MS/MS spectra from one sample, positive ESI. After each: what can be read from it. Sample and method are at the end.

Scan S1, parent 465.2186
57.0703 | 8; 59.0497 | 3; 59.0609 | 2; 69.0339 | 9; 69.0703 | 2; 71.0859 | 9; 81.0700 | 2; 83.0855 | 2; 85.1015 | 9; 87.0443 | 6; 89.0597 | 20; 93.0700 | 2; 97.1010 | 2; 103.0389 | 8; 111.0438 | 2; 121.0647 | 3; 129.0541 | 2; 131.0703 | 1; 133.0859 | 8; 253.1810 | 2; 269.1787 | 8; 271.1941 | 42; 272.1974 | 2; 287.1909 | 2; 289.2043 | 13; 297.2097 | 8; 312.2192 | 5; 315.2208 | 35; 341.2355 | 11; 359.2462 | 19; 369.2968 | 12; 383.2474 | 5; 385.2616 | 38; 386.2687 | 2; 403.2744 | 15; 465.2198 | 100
Precursor loses SO3 to 385.2616. Low-mass fragments fit 121.0647 C8H9O+, 103.0389 C4H7O3+, 93.0700 C7H9+, 89.0597 C4H9O2+, 87.0443 C4H7O2+, 85.1015 C6H13+, 81.0700 C6H9+, 71.0859 C5H11+, 69.0339 C4H5O+, 59.0497 C3H7O+, 57.0703 C4H9+. Commonly read as 89.0597 (polyethylene glycol unit), though other structures fit. It comes off at 7.2 min.

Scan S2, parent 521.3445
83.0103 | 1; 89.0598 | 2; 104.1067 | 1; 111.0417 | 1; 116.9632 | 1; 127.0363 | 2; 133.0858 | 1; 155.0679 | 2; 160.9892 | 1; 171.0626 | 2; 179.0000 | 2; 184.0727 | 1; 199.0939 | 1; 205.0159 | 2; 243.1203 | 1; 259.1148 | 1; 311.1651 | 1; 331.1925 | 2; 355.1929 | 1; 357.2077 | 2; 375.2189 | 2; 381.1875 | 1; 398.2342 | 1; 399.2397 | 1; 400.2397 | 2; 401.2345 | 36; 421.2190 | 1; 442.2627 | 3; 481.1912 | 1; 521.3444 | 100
Composition C28H50NaO7+; not identified further. Another ion of the same compound would help confirm this. It comes off at 7.2 min.

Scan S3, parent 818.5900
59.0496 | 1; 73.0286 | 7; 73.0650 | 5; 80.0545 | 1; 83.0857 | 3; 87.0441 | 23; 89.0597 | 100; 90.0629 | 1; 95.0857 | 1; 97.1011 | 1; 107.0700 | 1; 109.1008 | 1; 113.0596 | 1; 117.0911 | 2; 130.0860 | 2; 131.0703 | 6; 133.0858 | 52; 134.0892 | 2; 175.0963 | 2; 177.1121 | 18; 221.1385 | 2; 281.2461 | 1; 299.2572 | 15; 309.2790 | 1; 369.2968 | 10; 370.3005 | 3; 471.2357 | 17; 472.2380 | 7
Low-mass fragments fit 131.0703 C6H11O3+, 89.0597 C4H9O2+, 87.0441 C4H7O2+, 73.0650 C4H9O+, 73.0286 C3H5O2+. Commonly read as 89.0597 (polyethylene glycol unit), though other structures fit. It comes off at 7.2 min.

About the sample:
Sample origin: Mus musculus
Instrument: Q Exactive
Study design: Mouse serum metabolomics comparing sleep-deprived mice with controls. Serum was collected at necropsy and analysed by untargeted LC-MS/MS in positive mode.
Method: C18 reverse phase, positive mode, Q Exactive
Extract: methanol-water (4:1)
Strain: C57BL/6N
Treatment: control (no sleep deprivation)
Material: serum
Health: healthy
Title: ONR Primary - plasma
Tags: sleep, GNPS, plasma, metabolomics
